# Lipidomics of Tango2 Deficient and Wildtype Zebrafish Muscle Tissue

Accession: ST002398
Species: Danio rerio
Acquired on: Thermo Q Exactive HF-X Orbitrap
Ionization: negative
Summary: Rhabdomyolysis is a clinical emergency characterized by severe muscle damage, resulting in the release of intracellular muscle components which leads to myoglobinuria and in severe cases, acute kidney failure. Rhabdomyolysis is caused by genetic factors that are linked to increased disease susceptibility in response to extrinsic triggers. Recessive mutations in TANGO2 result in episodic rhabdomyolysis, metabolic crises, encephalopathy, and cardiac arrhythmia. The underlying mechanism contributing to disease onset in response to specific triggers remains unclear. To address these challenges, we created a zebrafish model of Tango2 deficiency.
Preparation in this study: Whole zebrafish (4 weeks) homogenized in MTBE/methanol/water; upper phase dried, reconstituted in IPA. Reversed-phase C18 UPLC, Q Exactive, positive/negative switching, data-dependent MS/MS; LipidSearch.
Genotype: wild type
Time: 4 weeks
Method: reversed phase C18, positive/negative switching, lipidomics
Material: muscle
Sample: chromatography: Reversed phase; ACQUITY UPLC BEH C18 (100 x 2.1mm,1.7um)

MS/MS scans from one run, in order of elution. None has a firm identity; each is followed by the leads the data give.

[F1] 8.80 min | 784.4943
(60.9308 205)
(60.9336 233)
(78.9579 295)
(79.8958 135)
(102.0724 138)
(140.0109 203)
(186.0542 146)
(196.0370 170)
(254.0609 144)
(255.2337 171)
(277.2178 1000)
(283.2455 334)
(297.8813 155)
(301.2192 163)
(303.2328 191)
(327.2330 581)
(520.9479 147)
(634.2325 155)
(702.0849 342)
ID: C45H71NO8P-; most likely C45H72NO8P as [M-H]-. No structure assigned.

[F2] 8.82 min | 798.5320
(60.9310 87)
(60.9340 47)
(78.9580 72)
(101.9433 41)
(168.0425 88)
(224.0707 70) = C7H15NO5P-
(253.2180 354) = C16H29O2-
(255.2334 1000) = C16H31O2-
(275.2017 384)
(277.2177 337) = C18H29O2-
(292.1702 46) = C13H27NO4P-
(312.9509 42)
(320.1092 41) = C23H14NO-
(701.9241 82)
(738.5052 74)
ID: C43H77NO10P-; most likely C42H76NO8P as [M+HCOO]-. No structure assigned. Estimated probability 0.80.

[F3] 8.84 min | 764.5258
(78.9580 97)
(168.0432 88) = C4H11NO4P-
(224.0693 57)
(253.2176 60) = C16H29O2-
(277.2178 1000) = C18H29O2-
(279.2334 983) = C18H31O2-
(281.2500 109) = C18H33O2-
ID: C43H75NO8P-; most likely C43H76NO8P as [M-H]-. No structure assigned. Likely class: Glycerophospholipids. Estimated probability 0.93.
Candidates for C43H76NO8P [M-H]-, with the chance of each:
CCC=CCC=CCC=CCCCCCCCC(=O)OCC(COP(=O)(O)OCCN(C)C)OC(=O)CCCCCCCC=CCC=CCCCCC (30%)
not listed (70%)

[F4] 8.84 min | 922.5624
(202.8309 230)
(283.2452 413) = C21H31-
(327.2340 1000) = C22H31O2-
(553.3362 237) = C33H48NO4P-•
(607.7799 222)
(701.2025 336)
ID: Tentative composition C51H82NNaO10P-. This ion alone may not settle the call. Estimated probability 0.79.

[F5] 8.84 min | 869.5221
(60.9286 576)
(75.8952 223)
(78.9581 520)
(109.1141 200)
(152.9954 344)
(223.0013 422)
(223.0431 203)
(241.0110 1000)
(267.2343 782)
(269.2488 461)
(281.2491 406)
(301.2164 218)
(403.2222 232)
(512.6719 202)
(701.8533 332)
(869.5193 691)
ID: Tentative composition C46H78O13P-.

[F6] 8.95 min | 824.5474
(60.9323 133)
(78.9582 64)
(168.0430 110) = C4H11NO4P-
(182.8166 51)
(186.9469 53)
(224.0685 92)
(253.2190 55) = C16H29O2-
(275.2021 812) = C18H27O2-
(275.8316 62)
(277.2185 101) = C18H29O2-
(279.2348 179) = C18H31O2-
(281.2489 1000) = C18H33O2-
(701.8603 77)
(751.3376 54)
(764.5382 92)
ID: C45H79NO10P-; most likely C44H78NO8P as [M+HCOO]-. No structure assigned. Estimated probability 0.74.

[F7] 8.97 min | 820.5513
(60.0214 62)
(60.9285 148)
(78.9581 172)
(168.0437 73) = C4H11NO4P-
(239.2378 307)
(283.2446 276) = C21H31-
(285.2441 1000) = C17H33O3-
(327.2338 494) = C22H31O2-
(575.4566 72)
(702.3395 83)
ID: Likely the lipid PS O-40:6 (C46H80NO9P, [M-H]-). Estimated probability 0.75.

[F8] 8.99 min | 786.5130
(59.0128 81)
(60.9314 59)
(60.9342 73)
(78.9581 166)
(97.0899 45)
(140.0111 148)
(196.0379 81)
(241.2180 215) = C15H29O2-
(255.2338 162) = C16H31O2-
(263.2025 117) = C17H27O2-
(277.2177 336) = C18H29O2-
(279.2346 90) = C18H31O2-
(301.2176 280) = C20H29O2-
(303.2335 1000) = C20H31O2-
(305.2490 310) = C20H33O2-
(643.1259 51)
(701.7436 69)
(726.5188 48)
(783.2230 54)
ID: Tentative composition C45H73NO8P-. Likely class: Glycerophospholipids. Estimated probability 0.61.

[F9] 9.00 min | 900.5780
(78.9580 285)
(95.0647 80)
(120.0488 88)
(125.9381 83)
(168.0424 165)
(169.9414 92)
(224.0692 159) = C11H12O5-•
(283.2420 130)
(301.2177 164) = C20H29O2-
(303.2342 553) = C20H31O2-
(305.2490 1000) = C20H33O2-
(327.2338 242) = C22H31O2-
(329.2488 264)
(331.2646 181) = C22H35O2-
(702.3307 117)
ID: Tentative composition C51H83NO10P-. Estimated probability 0.66.

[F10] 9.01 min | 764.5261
(59.0128 81)
(60.9299 42)
(60.9371 58)
(78.9580 172)
(100.0314 41)
(122.9910 41)
(149.1866 43)
(168.0428 135) = C8H8O4-•
(224.0695 90) = C7H15NO5P-
(231.2113 66)
(253.2176 308) = C16H29O2-
(255.2332 64) = C16H31O2-
(275.2021 1000) = C18H27O2-
(277.2183 166) = C18H29O2-
(279.2339 300) = C18H31O2-
(279.9218 42)
(281.2489 939) = C18H33O2-
(301.7040 94)
(303.2334 397) = C20H31O2-
(402.9214 50)
ID: C43H75NO8P-; most likely C43H76NO8P as [M-H]-. No structure assigned. Estimated probability 0.94.
Candidates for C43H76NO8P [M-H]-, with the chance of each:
CCC=CCC=CCC=CCC=CCCCCC(=O)OC(COC(=O)CCCCCCCCCC=CCCCCCC)COP(=O)(O)OCCN(C)C (23%)
not listed (77%)

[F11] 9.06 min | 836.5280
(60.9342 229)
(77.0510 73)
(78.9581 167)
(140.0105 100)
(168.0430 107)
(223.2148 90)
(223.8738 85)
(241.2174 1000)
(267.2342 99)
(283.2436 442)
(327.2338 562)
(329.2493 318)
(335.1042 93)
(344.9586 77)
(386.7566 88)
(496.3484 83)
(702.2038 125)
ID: Composition C49H75NO8P-; not identified further.

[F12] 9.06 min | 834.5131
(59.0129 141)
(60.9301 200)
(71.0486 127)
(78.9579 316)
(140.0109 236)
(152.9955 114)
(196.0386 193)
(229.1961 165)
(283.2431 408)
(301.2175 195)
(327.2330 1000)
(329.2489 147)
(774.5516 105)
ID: C49H73NO8P-; most likely C49H74NO8P as [M-H]-. No structure assigned.

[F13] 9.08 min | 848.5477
(60.9336 301)
(253.2178 1000) = C16H29O2-
(281.2234 115)
(283.2436 315) = C21H31-
(301.7029 411)
(327.2335 664) = C22H31O2-
(328.8320 119)
(432.3933 142)
(701.9979 224)
ID: Tentative composition C47H79NO10P-. A better scan would help confirm this. Estimated probability 0.70.

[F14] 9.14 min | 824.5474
(60.9328 142)
(78.9580 96)
(153.0363 47)
(168.0423 83)
(194.8562 57)
(224.0693 66)
(253.2175 116) = C16H29O2-
(255.2335 1000) = C16H31O2-
(257.2281 94) = C19H29-
(275.2025 68) = C18H27O2-
(277.2180 121) = C18H29O2-
(279.2338 145) = C18H31O2-
(281.2487 103)
(301.2166 333)
(303.2339 111) = C20H31O2-
(701.8503 81)
(701.9678 64)
ID: Tentative composition C45H79NO10P-. Estimated probability 0.64.

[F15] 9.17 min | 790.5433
(59.0126 55)
(60.9320 46)
(60.9350 56)
(78.9581 163)
(168.0432 89) = C4H11NO4P-
(224.0706 95) = C7H15NO5P-
(253.2185 80) = C16H29O2-
(259.2450 80) = C19H31-
(279.2334 1000) = C18H31O2-
(281.2487 196)
(301.2207 77)
(301.7031 90)
(303.2334 993) = C20H31O2-
(303.2729 46)
ID: C45H77NO8P-; most likely C45H78NO8P as [M-H]-. No structure assigned. Likely class: Glycerophospholipids. Estimated probability 0.95.
Candidates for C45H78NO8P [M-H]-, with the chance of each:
PE-NMe2(20:4(5Z,8Z,11Z,14Z)/18:2(9Z,12Z)), CCCCCC=CCC=CCC=CCC=CCCCC(=O)OCC(COP(=O)(O)OCCN(C)C)OC(=O)CCCCCCCC=CCC=CCCCCC (30%)
PE-NMe2(18:2(9Z,12Z)/20:4(5Z,8Z,11Z,14Z)), CCCCCC=CCC=CCC=CCC=CCCCC(=O)OC(COC(=O)CCCCCCCC=CCC=CCCCCC)COP(=O)(O)OCCN(C)C (29%)
not listed (41%)
